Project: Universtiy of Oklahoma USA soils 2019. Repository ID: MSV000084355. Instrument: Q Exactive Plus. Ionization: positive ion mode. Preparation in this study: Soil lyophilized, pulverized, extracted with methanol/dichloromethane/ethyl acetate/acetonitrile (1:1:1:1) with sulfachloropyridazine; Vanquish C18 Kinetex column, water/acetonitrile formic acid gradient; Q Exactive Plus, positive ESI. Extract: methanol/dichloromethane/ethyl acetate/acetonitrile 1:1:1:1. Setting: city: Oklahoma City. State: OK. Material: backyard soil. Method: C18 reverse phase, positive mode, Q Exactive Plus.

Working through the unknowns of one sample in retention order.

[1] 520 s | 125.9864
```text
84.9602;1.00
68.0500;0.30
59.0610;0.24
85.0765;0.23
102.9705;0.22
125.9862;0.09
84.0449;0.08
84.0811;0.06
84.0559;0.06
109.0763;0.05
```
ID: Likely inorganic or metal-containing ion. This scan alone may not settle the call. Confidence 0.60.

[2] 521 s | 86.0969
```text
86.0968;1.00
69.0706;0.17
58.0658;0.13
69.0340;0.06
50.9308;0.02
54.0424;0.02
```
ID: Likely formula C5H11N ([M+H]+, ion C5H12N+). Confidence 0.89.
Candidates for C5H11N [M+H]+, with the chance of each: Piperidine, C1CCNCC1 40% | 3-methylbutan-1-imine, CC(C)CC=N 10% | 2-methylbutan-1-imine, CCC(C)C=N 4% | other 46%
Fragment ions: 58.0658 C3H8N+ | 69.0706 C5H9+ | 86.0968 precursor

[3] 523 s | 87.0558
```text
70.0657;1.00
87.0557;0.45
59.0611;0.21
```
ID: Best ion formula, uncertain: C3H7N2O+. This scan alone may not settle the call.

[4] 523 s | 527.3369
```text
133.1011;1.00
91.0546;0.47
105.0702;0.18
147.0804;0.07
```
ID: Best ion formula, uncertain: C32H47O6+. Confidence 0.78.
Fragment ions: 91.0546 C7H7+ | 105.0702 C8H9+ | 133.1011 C10H13+ | 147.0804 C10H11O+

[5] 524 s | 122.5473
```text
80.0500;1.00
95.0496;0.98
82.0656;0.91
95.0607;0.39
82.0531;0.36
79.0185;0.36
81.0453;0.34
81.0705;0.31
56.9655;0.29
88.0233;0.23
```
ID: Formula: undetermined. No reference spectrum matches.

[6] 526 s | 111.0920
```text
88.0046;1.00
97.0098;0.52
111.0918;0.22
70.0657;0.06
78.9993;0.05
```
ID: Composition C6H11N2+; not identified further. This scan alone may not settle the call. Some main peaks are unassigned, so the spectrum may be mixed.

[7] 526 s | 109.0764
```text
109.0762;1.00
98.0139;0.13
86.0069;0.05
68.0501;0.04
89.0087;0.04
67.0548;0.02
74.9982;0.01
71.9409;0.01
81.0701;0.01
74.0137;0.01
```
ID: Composition C6H9N2+; not identified further.

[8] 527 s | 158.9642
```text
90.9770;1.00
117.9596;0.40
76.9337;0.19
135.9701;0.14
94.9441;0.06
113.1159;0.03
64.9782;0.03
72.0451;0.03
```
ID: Likely inorganic or metal-containing ion. Confidence 0.80.

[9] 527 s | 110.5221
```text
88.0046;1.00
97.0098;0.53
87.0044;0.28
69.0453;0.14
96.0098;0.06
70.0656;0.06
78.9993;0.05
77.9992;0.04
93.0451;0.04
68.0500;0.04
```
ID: Formula: undetermined. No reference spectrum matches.

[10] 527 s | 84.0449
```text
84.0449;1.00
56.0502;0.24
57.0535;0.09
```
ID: Composition C4H6NO+; not identified further. This scan alone may not settle the call. Confidence 0.98.
Fragment ions: 56.0502 C3H6N+ | 84.0449 precursor

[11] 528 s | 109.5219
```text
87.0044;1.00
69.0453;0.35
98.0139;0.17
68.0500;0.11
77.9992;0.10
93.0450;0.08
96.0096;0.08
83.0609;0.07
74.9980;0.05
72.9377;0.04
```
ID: Formula: undetermined. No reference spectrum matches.

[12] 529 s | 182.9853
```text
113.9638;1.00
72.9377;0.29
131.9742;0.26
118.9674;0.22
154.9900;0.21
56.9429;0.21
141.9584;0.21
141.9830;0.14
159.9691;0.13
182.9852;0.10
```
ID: Likely inorganic or metal-containing ion. Confidence 0.80.

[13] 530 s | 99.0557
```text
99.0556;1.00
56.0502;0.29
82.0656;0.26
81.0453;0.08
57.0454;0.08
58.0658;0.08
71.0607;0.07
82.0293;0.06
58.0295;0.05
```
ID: Best ion formula, uncertain: C4H7N2O+. Confidence 0.71.
Fragment ions: 56.0502 C3H6N+ | 57.0454 C2H5N2+ | 58.0295 C2H4NO+ | 71.0607 C3H7N2+ | 81.0453 C4H5N2+ | 82.0293 C4H4NO+ | 99.0556 precursor

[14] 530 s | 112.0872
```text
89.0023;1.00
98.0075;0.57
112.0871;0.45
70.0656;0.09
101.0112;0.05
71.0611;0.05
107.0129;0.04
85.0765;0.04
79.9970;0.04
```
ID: Likely formula C5H9N3 ([M+H]+, ion C5H10N3+). Some main peaks are unassigned, so the spectrum may be mixed.

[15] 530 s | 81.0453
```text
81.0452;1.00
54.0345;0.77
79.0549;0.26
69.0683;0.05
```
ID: Likely formula C4H4N2 ([M+H]+, ion C4H5N2+). Confidence 0.88.
Candidates for C4H4N2 [M+H]+, with the chance of each: Pyrimidine, c1cncnc1 17% | Pyrazine, c1cnccn1 15% | Pyridazine, c1ccnnc1 6% | other 62%
Fragment ions: 54.0345 C3H4N+ | 81.0452 precursor

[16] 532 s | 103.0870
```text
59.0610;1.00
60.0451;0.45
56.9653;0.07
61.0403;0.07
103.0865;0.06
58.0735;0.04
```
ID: Likely formula C4H10N2O ([M+H]+, ion C4H11N2O+). Confidence 0.84.
Candidates for C4H10N2O [M+H]+, with the chance of each: 2,5-dimethyl-1,3,4-oxadiazolidine, CC1NNC(C)O1 7% | N',N'-dimethylacetohydrazide, CC(=O)NN(C)C 4% | other 89%
Fragment ions: 59.0610 C2H7N2+ | 60.0451 C2H6NO+ | 103.0865 precursor

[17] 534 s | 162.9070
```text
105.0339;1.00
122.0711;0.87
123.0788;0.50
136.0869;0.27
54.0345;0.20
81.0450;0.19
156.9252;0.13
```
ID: Formula: undetermined. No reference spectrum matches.

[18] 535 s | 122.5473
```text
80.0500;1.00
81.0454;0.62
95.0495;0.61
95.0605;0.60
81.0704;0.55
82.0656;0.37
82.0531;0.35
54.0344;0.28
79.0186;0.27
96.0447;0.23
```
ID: Formula: undetermined. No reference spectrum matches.

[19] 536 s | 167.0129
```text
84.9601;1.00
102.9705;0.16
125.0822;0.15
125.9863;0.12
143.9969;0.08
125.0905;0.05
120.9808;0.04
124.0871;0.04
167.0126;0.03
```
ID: Likely inorganic or metal-containing ion. Confidence 0.80.

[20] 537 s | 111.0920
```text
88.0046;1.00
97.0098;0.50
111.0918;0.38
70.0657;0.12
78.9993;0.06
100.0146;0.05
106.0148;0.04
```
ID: Composition C6H11N2+; not identified further. This scan alone may not settle the call. Some main peaks are unassigned, so the spectrum may be mixed.

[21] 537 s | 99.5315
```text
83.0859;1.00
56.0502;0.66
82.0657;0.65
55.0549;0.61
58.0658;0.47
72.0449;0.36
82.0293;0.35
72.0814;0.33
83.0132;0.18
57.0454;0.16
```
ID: Formula: undetermined. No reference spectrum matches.

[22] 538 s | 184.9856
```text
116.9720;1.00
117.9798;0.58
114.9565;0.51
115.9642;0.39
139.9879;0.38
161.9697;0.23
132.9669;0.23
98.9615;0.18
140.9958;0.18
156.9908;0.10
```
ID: Likely inorganic or metal-containing ion. Confidence 0.80.

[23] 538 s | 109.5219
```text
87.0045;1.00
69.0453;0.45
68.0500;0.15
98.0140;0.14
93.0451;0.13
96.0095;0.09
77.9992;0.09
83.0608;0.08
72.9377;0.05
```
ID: Formula: undetermined. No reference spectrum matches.

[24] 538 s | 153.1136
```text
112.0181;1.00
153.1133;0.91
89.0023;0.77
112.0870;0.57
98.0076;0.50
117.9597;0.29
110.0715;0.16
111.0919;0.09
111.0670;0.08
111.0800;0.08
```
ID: Best ion formula, uncertain: C7H13N4+.

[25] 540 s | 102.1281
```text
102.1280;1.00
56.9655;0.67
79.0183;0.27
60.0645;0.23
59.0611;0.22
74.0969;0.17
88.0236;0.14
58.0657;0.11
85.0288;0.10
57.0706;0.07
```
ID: Best ion formula, uncertain: C6H16N+.

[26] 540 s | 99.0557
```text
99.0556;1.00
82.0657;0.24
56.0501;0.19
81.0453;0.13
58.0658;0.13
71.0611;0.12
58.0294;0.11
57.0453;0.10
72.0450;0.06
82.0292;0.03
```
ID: Composition C4H7N2O+; not identified further. Confidence 1.00.
Fragment ions: 56.0501 C3H6N+ | 57.0453 C2H5N2+ | 58.0294 C2H4NO+ | 71.0611 C3H7N2+ | 72.0450 C3H6NO+ | 81.0453 C4H5N2+ | 82.0292 C4H4NO+ | 99.0556 precursor

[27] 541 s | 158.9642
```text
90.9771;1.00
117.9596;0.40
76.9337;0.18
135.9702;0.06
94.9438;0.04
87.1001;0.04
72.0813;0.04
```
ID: Likely inorganic or metal-containing ion. Confidence 0.80.

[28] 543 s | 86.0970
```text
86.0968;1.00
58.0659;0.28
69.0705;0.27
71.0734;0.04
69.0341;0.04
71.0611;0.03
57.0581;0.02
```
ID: Likely formula C5H11N ([M+H]+, ion C5H12N+). Confidence 0.77.
Candidates for C5H11N [M+H]+, with the chance of each: 2-ethyl-3-methylaziridine, CCC1NC1C 18% | 2-ethyl-2-methylaziridine, CCC1(C)CN1 13% | Piperidine, C1CCNCC1 12% | 3-methylbut-3-en-2-amine, C=C(C)C(C)N 9% | 3-methylbut-1-en-1-amine, CC(C)C=CN 8% | other 40%
Fragment ions: 58.0659 C3H8N+ | 69.0705 C5H9+ | 86.0968 precursor

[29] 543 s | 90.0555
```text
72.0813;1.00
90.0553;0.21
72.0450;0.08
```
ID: Composition C3H8NO2+; not identified further. Some main peaks are unassigned, so the spectrum may be mixed.

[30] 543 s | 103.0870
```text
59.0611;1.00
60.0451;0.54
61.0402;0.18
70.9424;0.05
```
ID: Likely formula C4H10N2O ([M+H]+, ion C4H11N2O+). Confidence 0.90.
Candidates for C4H10N2O [M+H]+, with the chance of each: 2,5-dimethyl-1,3,4-oxadiazolidine, CC1NNC(C)O1 9% | 3,5-dimethyl-1,2,4-oxadiazolidine, CC1NOC(C)N1 3% | other 88%
Fragment ions: 59.0611 C2H7N2+ | 60.0451 C2H6NO+

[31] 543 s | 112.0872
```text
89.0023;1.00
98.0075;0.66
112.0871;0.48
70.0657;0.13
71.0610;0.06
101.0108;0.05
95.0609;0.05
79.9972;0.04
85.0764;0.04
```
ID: Likely formula C5H9N3 ([M+H]+, ion C5H10N3+). Some main peaks are unassigned, so the spectrum may be mixed.

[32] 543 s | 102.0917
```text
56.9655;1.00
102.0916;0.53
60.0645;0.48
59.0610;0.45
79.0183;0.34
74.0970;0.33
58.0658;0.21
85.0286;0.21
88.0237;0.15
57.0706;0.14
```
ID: Composition C5H12NO+; not identified further.

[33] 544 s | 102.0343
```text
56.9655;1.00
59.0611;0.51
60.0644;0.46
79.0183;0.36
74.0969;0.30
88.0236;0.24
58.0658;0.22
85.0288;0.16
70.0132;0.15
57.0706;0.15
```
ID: Formula: undetermined. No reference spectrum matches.

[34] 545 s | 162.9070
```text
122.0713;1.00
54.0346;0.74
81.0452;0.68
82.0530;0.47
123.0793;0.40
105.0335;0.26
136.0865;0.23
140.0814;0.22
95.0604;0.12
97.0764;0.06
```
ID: Formula: undetermined. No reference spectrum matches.
